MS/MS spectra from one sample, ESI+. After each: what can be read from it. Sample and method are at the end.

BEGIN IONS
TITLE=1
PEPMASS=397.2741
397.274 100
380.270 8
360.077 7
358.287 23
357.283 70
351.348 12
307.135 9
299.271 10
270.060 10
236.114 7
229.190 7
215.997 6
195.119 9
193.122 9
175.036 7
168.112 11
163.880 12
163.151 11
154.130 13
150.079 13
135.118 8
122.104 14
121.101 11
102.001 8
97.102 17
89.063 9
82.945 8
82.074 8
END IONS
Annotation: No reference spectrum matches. No confident formula. Fragments with one fitting formula: 135.118 C10H15+, 97.102 C7H13+. Retention time: 6.6 min.

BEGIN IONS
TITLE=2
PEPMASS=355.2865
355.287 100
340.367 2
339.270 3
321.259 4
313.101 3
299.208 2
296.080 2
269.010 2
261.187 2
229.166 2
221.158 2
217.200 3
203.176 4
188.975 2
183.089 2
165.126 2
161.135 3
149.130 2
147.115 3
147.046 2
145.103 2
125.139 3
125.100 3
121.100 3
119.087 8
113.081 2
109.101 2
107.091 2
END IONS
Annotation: Tentative composition C21H39O4+. This scan alone may not settle the call. Retention time: 6.6 min.

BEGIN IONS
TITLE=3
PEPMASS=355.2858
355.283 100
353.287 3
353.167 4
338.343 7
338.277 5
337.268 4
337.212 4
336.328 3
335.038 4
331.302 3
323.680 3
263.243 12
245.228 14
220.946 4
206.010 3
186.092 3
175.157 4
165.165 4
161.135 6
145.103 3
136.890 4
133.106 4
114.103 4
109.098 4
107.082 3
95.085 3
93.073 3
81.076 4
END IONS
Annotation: A weak lead: MG 18:2, C21H38O4, [M+H]+. Retention time: 6.7 min.

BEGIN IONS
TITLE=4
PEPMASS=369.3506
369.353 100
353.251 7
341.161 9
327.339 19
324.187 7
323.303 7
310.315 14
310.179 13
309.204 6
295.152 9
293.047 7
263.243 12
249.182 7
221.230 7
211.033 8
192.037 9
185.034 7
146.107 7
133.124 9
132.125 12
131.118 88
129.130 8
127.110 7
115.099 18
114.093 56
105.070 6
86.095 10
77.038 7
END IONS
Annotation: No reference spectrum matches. No confident formula. Mass differences fit C2H2O to 327.339. Fragments with one fitting formula: 105.070 C8H9+, 86.095 C5H12N+, 77.038 C6H5+. Retention time: 6.7 min.

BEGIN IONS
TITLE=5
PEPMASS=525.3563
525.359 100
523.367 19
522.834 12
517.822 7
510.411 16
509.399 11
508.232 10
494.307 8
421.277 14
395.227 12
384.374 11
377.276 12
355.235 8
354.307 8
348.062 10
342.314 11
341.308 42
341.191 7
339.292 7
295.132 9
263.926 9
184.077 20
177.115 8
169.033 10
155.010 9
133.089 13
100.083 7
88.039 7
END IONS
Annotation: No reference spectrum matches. No confident formula. Fragments with one fitting formula: 88.039 C3H6NO2+. Retention time: 6.7 min.

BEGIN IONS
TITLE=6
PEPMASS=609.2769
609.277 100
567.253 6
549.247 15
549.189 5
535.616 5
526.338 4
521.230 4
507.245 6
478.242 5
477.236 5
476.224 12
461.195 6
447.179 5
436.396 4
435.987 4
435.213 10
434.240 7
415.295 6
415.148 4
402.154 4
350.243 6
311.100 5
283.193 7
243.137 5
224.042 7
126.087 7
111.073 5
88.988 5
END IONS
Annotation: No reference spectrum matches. No confident formula. Mass differences fit C5H8O4 to 477.236. Retention time: 6.7 min.

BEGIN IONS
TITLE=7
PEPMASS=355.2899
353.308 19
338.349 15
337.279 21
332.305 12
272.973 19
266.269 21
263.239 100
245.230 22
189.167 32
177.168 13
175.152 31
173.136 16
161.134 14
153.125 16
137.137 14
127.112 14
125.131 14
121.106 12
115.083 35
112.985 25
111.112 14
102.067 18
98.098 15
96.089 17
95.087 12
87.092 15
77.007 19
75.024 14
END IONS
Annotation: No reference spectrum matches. No confident formula. Mass differences fit H2O to 337.279. Fragments with one fitting formula: 125.131 C9H17+, 87.092 C4H11N2+. Retention time: 6.7 min.

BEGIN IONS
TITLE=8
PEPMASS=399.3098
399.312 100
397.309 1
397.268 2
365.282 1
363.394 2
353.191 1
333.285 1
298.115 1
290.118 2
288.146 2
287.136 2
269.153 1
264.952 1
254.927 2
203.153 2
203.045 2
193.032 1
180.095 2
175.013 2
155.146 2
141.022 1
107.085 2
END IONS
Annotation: Tentative composition C21H44NaO5+. This ion alone may not settle the call. Retention time: 6.8 min.

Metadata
Organism: Homo sapiens
Acquired on: impact
Study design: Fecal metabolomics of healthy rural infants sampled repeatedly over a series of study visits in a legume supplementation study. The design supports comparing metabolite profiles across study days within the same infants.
Material: feces
Time: day 12
Clinical group: healthy
Method: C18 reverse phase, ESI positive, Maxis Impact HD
Extract: ethanol-water (9:1)
Dataset: Malawi Legume Study
Accession: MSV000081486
